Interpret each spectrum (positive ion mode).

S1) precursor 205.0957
118.058:51; 130.035:65; 134.015:47; 144.074:53; 146.058:104 (C9H8NO+ loss of C2H5NO)
159.093:65 (C10H11N2+ tryptophan immonium); 160.074:59 (C10H10NO+ loss of CH3NO); 169.998:57; 170.054:47; 175.078:79
188.070:999 (C11H10NO2+ loss of NH3); 189.081:55; 192.092:45; 194.035:67; 195.009:63
205.094:136
Interpretation: [M+H]+ of C11H12N2O2, probably Tryptophan, NC(Cc1c[nH]c2ccccc12)C(=O)O. Likely class: Indoles and derivatives. Estimated probability 0.77. Retention 1.4 min.
Structure candidates for C11H12N2O2 [M+H]+, most likely first: Tryptophan, NC(Cc1c[nH]c2ccccc12)C(=O)O 77%; something else 23%

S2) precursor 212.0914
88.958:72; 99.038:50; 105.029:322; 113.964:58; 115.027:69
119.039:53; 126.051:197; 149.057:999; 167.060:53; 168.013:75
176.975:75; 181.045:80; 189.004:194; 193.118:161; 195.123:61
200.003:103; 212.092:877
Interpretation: Ion formula probably C10H14NO4+. Much of the strong signal is not assigned to this ion. Retention 0.5 min.

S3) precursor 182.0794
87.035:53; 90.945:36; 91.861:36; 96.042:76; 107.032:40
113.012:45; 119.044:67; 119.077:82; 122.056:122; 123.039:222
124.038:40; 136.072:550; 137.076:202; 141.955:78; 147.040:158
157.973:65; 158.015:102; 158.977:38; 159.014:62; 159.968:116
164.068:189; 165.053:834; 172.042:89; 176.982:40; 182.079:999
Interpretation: Composition C9H12NO3+; not identified further. A better scan would help confirm this. Retention 0.3 min.

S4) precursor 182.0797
84.957:57; 91.019:43; 99.039:44; 119.051:87; 123.042:269 (C7H7O2+ loss of C2H5NO)
133.027:67 (C8H5O2+ loss of CH7NO); 136.073:999; 137.018:43; 141.956:119; 147.043:120 (C9H7O2+ loss of H2O + NH3)
156.982:46; 157.972:65; 159.970:61; 162.994:63; 163.042:43
164.072:43; 164.940:41; 165.027:72; 165.053:730 (C9H9O3+ loss of NH3); 182.079:530 (C9H12NO3+ (precursor))
Interpretation: Composition C9H12NO3+; not identified further. A better scan would help confirm this. Estimated probability 0.98. Retention 0.4 min.

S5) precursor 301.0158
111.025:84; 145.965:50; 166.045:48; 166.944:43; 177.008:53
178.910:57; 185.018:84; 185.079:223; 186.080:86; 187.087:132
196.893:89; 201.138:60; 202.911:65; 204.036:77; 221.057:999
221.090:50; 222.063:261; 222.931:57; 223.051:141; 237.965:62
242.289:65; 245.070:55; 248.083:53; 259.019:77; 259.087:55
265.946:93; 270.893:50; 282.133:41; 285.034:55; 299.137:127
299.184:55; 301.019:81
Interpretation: Losses from the precursor: SO3 to 221.057. Candidate ion formulas, none certain: C10H10ClN4O3S+, score 0.15. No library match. Retention 0.9 min.

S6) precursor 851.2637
145.048:21; 163.058:22 (C6H11O5+); 203.048:15; 353.093:18; 365.107:69
366.107:27; 434.136:14; 489.103:13; 505.029:13; 511.164:19
527.165:83; 543.133:14 (C16H31O20+); 561.098:14; 671.196:28 (C24H40NaO20+); 679.213:15 (C21H43O24+)
689.209:304 (C24H42NaO21+); 690.214:44; 691.213:25; 849.248:13; 851.263:999 (C30H52NaO26+ (precursor))
Interpretation: Ion formula probably C30H52NaO26+. Estimated probability 0.80. Retention 0.2 min.

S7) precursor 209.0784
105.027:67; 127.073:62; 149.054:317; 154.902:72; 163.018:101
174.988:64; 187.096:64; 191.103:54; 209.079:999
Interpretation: Ion formula probably C9H14NaO4+. A better scan would help confirm this. Retention 1.1 min.

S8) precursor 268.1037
125.019:61; 128.057:59; 132.097:54; 133.048:54 (C5H9O4+); 133.105:56
136.057:999; 137.060:71; 139.062:82; 151.033:78; 165.005:42
180.063:106; 184.952:47; 200.950:63; 203.001:40; 231.046:71
237.108:52; 246.017:49; 253.067:45; 268.104:540 (C10H14N5O4+ (precursor))
Interpretation: Ion C10H14N5O4+, likely [M+H]+ of C10H13N5O4; structure open. Likely class: Purine nucleosides. Estimated probability 0.70. Retention 0.4 min.
Structure candidates for C10H13N5O4 [M+H]+, most likely first: Adenosine, Nc1ncnc2c1ncn2C1OC(CO)C(O)C1O 16%; 2-(6-aminopurin-9-yl)-5-methoxyoxolane-3,4-diol, COC1OC(n2cnc3c(N)ncnc32)C(O)C1O 5%; something else 79%

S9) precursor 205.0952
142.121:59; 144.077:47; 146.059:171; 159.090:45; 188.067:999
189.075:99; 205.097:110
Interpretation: Ion formula probably C11H13N2O2+. A better scan would help confirm this. Retention 1.3 min.

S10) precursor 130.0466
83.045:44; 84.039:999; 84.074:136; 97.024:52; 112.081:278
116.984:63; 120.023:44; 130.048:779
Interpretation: Composition C3H9NNaO3+; not identified further. A better scan would help confirm this. Retention 0.3 min.

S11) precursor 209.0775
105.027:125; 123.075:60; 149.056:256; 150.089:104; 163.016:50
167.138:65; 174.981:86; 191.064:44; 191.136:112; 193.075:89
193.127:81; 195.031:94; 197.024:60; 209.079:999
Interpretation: Ion formula probably C9H14NaO4+. A better scan would help confirm this. Retention 1.2 min.

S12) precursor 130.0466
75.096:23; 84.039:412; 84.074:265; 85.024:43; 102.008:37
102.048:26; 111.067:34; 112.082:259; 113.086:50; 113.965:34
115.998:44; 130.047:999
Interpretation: Composition C3H9NNaO3+; not identified further. A better scan would help confirm this. Retention 0.3 min.

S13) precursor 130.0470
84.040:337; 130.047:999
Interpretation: Composition C3H9NNaO3+; not identified further. A better scan would help confirm this. Retention 0.3 min.

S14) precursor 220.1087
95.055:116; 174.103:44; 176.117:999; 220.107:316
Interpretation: Candidate ion formulas, none certain: C11H14N3O2+, score 0.27. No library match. Retention 0.7 min.

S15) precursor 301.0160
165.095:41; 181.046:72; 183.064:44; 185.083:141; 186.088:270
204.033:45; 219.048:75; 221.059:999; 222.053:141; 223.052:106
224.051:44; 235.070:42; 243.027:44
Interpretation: Losses from the precursor: SO3 to 221.059. Candidate ion formulas, none certain: C10H10ClN4O3S+, score 0.08. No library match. Retention 1.0 min.

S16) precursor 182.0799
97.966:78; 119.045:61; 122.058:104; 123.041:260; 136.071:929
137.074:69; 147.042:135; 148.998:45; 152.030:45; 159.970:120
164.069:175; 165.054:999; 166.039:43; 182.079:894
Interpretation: Composition C9H12NO3+; not identified further. A better scan would help confirm this. Retention 0.4 min.

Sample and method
Organism or sample type: Homo sapiens
MS platform: maXis
Sample: material: skin; clinical group: healthy
Data set: DrugMetabolism
MassIVE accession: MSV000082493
